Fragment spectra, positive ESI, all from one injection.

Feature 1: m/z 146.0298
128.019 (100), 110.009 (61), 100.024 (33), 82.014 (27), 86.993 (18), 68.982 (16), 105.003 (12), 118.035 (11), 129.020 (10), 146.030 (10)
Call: Reads as magnesium adduct ion (MgC3H8NO4+). Elutes at 14 s.

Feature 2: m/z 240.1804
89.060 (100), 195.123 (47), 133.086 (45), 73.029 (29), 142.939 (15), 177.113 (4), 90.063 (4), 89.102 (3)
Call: Tentatively 3,6,9,12-Tetraoxatetradecan-1-ol, CCOCCOCCOCCOCCO (C10H22O5, [M+NH4]+). Class: Organooxygen compounds. Elutes at 27 s.
Peak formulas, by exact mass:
195.123 C8H19O5+ (loss of C2H7N)
177.113 C8H17O4+ (loss of C2H9NO)
89.060 C4H9O2+
73.029 C3H5O2+
Structure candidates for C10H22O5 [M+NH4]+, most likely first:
3,6,9,12-Tetraoxatetradecan-1-ol, CCOCCOCCOCCOCCO 0.54
none of these 0.46

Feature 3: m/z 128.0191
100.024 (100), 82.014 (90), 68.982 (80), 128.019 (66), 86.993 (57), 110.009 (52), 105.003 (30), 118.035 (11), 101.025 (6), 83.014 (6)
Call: Reads as magnesium adduct ion (MgC3H6NO3+). Elutes at 13 s.

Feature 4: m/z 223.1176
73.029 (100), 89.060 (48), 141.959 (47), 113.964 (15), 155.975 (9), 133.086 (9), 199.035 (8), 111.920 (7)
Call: [M+H]+ of C9H18O6; a weak lead is 2-[2-[2-(2-hydroxyethoxy)ethoxy]ethoxy]ethyl formate, O=COCCOCCOCCOCCO or something close to it. Class: Carboxylic acids and derivatives. Elutes at 6 s.
Peak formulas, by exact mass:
133.086 C6H13O3+ (loss of C3H6O3)
89.060 C4H9O2+
73.029 C3H5O2+
Structure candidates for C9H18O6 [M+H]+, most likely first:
2-[2-[2-(2-hydroxyethoxy)ethoxy]ethoxy]ethyl formate, O=COCCOCCOCCOCCO 0.41
none of these 0.59

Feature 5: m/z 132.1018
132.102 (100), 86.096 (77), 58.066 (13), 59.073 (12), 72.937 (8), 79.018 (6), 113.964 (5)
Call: C6H14NO2+; most likely C6H13NO2 as [M+H]+. No structure assigned. Elutes at 37 s.
Peak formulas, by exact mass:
132.102 precursor
86.096 C5H12N+ (loss of CH2O2)
58.066 C3H8N+ (loss of C3H6O2)
Structure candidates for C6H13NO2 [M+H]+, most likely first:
Alanine betaine, CC(C(=O)[O-])[N+](C)(C)C 0.24
Leucine, CC(C)CC(N)C(=O)O 0.06
Isoleucine, CCC(C)C(N)C(=O)O 0.06
none of these 0.64

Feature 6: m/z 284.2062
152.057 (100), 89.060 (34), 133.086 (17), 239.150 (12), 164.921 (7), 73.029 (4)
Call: Ion formula probably C12H30NO6+. Elutes at 25 s.

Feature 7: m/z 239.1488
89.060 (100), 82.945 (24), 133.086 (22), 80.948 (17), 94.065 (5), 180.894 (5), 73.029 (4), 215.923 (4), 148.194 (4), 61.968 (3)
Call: [M+H]+ of C10H22O6; a weak lead is pentaethylene glycol, OCCOCCOCCOCCOCCO or something close to it. A better scan would help confirm this. Elutes at 18 s.
Peak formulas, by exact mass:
133.086 C6H13O3+
89.060 C4H9O2+
Structure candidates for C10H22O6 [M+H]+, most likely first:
pentaethylene glycol, OCCOCCOCCOCCOCCO 0.46
none of these 0.54

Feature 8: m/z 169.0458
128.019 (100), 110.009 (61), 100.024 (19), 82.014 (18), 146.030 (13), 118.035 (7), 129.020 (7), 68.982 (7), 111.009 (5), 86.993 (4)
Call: Reads as magnesium adduct ion (MgC5H9N2O3+). Elutes at 14 s.

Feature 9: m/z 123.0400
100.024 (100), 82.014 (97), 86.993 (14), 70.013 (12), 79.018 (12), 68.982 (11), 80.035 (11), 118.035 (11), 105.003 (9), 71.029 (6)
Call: Reads as magnesium adduct ion (MgC4H7N2O+). A better scan would help confirm this. Elutes at 13 s.

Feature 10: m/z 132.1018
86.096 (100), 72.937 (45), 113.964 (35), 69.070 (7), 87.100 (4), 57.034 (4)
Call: C6H14NO2+; most likely C6H13NO2 as [M+H]+. No structure assigned. Class: Carboxylic acids and derivatives. A better scan would help confirm this. Elutes at 4 s.
Peak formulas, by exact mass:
86.096 C5H12N+ (loss of CH2O2)
69.070 C5H9+ (loss of CH5NO2)
Structure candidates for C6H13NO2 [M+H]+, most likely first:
Leucine, CC(C)CC(N)C(=O)O 0.26
Isoleucine, CCC(C)C(N)C(=O)O 0.11
Norleucine, CCCCC(N)C(=O)O 0.05
none of these 0.58

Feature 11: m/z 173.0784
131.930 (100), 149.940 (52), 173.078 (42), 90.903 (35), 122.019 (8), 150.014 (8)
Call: Ion formula probably C6H14NaO4+. A better scan would help confirm this. Some main peaks are unassigned, so the spectrum may be mixed. Elutes at 9 s.

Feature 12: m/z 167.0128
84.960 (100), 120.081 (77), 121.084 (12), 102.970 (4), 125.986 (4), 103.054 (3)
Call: Reads as calcium adduct ion (CaC5H7N2O2+). Elutes at 27 s.

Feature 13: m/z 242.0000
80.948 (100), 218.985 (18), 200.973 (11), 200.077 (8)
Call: Likely inorganic or metal-containing ion. Elutes at 15 s.

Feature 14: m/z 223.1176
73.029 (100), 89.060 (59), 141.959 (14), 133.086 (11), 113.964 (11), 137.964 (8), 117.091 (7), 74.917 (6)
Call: [M+H]+ of C9H18O6; a weak lead is 2-[2-[2-(2-hydroxyethoxy)ethoxy]ethoxy]ethyl formate, O=COCCOCCOCCOCCO or something close to it. Class: Carboxylic acids and derivatives. Elutes at 47 s.
Peak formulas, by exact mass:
133.086 C6H13O3+ (loss of C3H6O3)
117.091 C6H13O2+
89.060 C4H9O2+
73.029 C3H5O2+
Structure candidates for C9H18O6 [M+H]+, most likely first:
2-[2-[2-(2-hydroxyethoxy)ethoxy]ethoxy]ethyl formate, O=COCCOCCOCCOCCO 0.43
none of these 0.57

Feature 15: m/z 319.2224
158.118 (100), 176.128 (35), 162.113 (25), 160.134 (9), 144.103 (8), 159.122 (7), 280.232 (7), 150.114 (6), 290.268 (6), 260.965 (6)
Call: C15H31N2O5+; most likely C15H30N2O5 as [M+H]+. No structure assigned. A better scan would help confirm this. Elutes at 22 s.
Peak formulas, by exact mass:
176.128 C8H18NO3+
162.113 C7H16NO3+
158.118 C8H16NO2+
144.103 C7H14NO2+
Structure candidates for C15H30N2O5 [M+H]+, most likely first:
CC1(C)CC(NC(C=O)C(O)C(O)C(O)CO)CC(C)(C)N1 (in silico) 0.14
none of these 0.86

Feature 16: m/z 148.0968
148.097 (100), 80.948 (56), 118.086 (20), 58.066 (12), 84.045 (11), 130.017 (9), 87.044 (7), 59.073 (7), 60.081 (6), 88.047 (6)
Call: The ion is C6H14NO3+. Elutes at 16 s.

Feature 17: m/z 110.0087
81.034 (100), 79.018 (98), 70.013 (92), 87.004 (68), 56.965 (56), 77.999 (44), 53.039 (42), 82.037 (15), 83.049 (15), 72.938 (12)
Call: Reads as magnesium adduct ion (MgC3H4NO2+). A better scan would help confirm this. Elutes at 25 s.

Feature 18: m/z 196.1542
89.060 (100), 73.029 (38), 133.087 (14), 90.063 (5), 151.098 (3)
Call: Tentatively 2-[2-(2-Ethoxyethoxy)ethoxy]ethanol, CCOCCOCCOCCO (C8H18O4, [M+NH4]+). Elutes at 9 s.
Peak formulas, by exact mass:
133.087 C6H13O3+ (loss of C2H9NO)
89.060 C4H9O2+
73.029 C3H5O2+
Structure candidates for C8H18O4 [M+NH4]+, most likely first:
2-[2-(2-Ethoxyethoxy)ethoxy]ethanol, CCOCCOCCOCCO 0.67
none of these 0.33

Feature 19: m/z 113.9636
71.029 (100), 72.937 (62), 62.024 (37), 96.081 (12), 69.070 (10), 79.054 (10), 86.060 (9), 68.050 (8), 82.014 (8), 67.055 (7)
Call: Reads as iron adduct ion (FeC2H4NO+). A better scan would help confirm this. Elutes at 38 s.

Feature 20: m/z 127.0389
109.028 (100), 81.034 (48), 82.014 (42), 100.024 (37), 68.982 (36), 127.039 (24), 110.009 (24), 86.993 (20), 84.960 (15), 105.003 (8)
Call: Reads as magnesium adduct ion (MgC8H7+). Elutes at 13 s.

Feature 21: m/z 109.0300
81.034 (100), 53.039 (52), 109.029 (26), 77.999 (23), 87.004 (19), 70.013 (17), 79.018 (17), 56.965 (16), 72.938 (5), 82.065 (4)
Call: C6H5O2+; most likely C6H4O2 as [M+H]+. No structure assigned. Elutes at 39 s.
Peak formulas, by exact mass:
109.029 precursor
81.034 C5H5O+ (loss of CO)
79.018 C5H3O+ (loss of CH2O)
53.039 C4H5+ (loss of C2O2)
Structure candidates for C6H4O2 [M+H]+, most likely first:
1,4-benzoquinone, O=C1C=CC(=O)C=C1 0.15
1,2-Benzoquinone, O=C1C=CC=CC1=O 0.13
none of these 0.72

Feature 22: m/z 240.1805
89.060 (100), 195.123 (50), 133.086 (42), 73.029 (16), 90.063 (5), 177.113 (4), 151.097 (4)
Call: Tentatively 3,6,9,12-Tetraoxatetradecan-1-ol, CCOCCOCCOCCOCCO (C10H22O5, [M+NH4]+). Class: Organooxygen compounds. Elutes at 6 s.
Peak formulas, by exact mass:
195.123 C8H19O5+ (loss of C2H7N)
89.060 C4H9O2+
73.029 C3H5O2+
Structure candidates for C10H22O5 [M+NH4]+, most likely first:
3,6,9,12-Tetraoxatetradecan-1-ol, CCOCCOCCOCCOCCO 0.54
none of these 0.46

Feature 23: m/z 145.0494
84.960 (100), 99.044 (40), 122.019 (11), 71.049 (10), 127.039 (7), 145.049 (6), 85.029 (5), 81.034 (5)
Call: Ion formula probably C6H9O4+. Some main peaks are unassigned, so the spectrum may be mixed. Elutes at 47 s.

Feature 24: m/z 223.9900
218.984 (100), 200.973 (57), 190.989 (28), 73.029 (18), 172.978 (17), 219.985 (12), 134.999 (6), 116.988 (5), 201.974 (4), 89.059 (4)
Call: Likely metal adduct ion. Elutes at 13 s.

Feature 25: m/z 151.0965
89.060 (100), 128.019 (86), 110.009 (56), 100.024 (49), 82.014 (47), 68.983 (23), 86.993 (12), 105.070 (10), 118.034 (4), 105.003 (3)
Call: Likely Triethylene glycol, OCCOCCOCCO (C6H14O4, [M+H]+). Some main peaks are unassigned, so the spectrum may be mixed. Elutes at 25 s.

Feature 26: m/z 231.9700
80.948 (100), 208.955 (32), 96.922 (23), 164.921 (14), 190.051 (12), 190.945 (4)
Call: Likely inorganic or metal-containing ion. Elutes at 15 s.

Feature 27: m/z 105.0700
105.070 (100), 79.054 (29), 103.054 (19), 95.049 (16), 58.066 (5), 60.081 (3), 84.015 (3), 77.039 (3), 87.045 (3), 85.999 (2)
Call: The ion is C8H9+. Elutes at 36 s.

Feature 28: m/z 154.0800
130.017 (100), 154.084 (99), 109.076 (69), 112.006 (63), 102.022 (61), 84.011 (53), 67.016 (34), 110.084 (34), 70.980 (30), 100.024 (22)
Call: Not annotated. Elutes at 15 s.

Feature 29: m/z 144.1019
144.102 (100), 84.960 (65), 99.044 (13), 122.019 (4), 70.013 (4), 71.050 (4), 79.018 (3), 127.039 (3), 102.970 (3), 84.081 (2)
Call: Ion formula probably C7H14NO2+. Elutes at 27 s.

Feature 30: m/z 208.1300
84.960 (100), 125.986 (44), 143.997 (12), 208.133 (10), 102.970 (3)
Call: Ion formula probably C10H19NNaO2+. This ion alone may not settle the call. Some main peaks are unassigned, so the spectrum may be mixed. Elutes at 32 s.

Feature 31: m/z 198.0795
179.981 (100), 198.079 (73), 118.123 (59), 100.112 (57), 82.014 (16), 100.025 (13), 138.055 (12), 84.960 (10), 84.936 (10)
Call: Ion formula probably C6H16NO4S+. A better scan would help confirm this. Elutes at 21 s.

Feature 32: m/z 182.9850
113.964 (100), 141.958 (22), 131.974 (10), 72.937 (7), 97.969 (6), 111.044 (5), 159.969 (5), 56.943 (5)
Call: Likely inorganic or metal-containing ion. Elutes at 46 s.

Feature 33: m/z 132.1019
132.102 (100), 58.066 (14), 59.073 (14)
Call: The ion is C6H14NO2+. Elutes at 15 s.
Peak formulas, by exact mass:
132.102 precursor
58.066 C3H8N+ (loss of C3H6O2)

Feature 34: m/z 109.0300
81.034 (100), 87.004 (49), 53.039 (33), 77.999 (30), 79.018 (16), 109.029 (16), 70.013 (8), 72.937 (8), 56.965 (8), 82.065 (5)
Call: C6H5O2+; most likely C6H4O2 as [M+H]+. No structure assigned. Elutes at 11 s.
Peak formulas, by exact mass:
109.029 precursor
81.034 C5H5O+ (loss of CO)
79.018 C5H3O+ (loss of CH2O)
53.039 C4H5+ (loss of C2O2)
Structure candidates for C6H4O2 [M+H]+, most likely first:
1,4-benzoquinone, O=C1C=CC(=O)C=C1 0.15
1,2-Benzoquinone, O=C1C=CC=CC1=O 0.13
none of these 0.72

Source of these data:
Source given for the study: environmental samples
Mass spectrometer: Q Exactive
Preparation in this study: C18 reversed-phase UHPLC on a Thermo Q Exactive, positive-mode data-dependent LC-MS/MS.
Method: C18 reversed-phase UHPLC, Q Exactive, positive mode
Data set: EMP 500 Metabolomics
